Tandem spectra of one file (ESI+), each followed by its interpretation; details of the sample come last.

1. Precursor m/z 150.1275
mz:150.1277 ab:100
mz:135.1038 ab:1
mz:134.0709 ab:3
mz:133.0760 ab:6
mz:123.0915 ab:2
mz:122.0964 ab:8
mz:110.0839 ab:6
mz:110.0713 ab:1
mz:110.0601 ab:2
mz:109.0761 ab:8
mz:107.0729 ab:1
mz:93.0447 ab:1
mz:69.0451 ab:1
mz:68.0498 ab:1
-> Ion formula C10H16N+; adduct and structure open. Observed at 11.8 min.

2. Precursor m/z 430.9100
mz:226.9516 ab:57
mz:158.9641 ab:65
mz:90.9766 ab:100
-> Reads as inorganic or metal-containing ion. Estimated probability 0.80. Observed at 11.8 min.

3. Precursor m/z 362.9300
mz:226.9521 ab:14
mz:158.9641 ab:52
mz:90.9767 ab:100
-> Likely salt cluster ion: C2H9O10SNa6+. Estimated probability 0.97. Observed at 11.8 min.

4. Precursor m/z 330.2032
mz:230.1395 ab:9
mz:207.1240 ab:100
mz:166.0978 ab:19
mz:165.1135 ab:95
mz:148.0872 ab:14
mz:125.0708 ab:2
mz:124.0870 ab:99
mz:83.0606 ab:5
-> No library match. Ranked ion formulas (unconfirmed): C16H24N7O+, score 0.17. Low-mass fragments fit 165.1135 C8H13N4+, 124.0870 C6H10N3+. Observed at 11.8 min.

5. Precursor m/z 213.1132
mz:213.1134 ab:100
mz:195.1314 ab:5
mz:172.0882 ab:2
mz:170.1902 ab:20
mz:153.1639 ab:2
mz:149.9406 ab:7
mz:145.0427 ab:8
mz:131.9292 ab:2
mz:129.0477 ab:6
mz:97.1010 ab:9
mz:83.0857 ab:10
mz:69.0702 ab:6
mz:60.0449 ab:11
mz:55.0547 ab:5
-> Reads as inorganic or metal-containing ion. This scan alone may not settle the call. Estimated probability 0.78. Observed at 11.8 min.

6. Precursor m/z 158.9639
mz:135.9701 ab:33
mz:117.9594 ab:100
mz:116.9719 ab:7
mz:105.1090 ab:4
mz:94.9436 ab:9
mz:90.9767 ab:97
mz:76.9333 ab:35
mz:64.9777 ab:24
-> Reads as inorganic or metal-containing ion. Estimated probability 0.80. Observed at 11.8 min.

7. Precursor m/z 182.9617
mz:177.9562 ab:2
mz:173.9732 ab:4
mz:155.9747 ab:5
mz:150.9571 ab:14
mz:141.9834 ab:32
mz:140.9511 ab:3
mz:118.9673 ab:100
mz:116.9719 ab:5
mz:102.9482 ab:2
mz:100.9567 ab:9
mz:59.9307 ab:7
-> Reads as inorganic or metal-containing ion. Estimated probability 0.80. Observed at 11.8 min.

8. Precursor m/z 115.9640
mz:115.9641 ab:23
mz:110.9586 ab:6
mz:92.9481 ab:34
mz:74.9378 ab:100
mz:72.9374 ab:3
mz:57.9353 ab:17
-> Reads as inorganic or metal-containing ion. Estimated probability 0.80. Observed at 11.9 min.

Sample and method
Organism or sample type: Mus musculus
Instrument: Q Exactive
Preparation in this study: Fecal pellets extracted in 50% methanol with bead homogenization, dried and resuspended in 50% methanol with sulfadimethoxine. Injected 5 uL on a C18 Kinetex column, water/acetonitrile with formic acid, Q Exactive positive mode DDA.
Method: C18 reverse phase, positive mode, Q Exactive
Time: day -1
Social defeat: SHC
Material: feces
Latitude and longitude as deposited: 40.10 N, 107.25 W
Strain: C57BL/6N
Treatment: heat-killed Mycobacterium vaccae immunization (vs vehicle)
Setting: normal light:dark cycle
Data set: ONR Primary - Stool
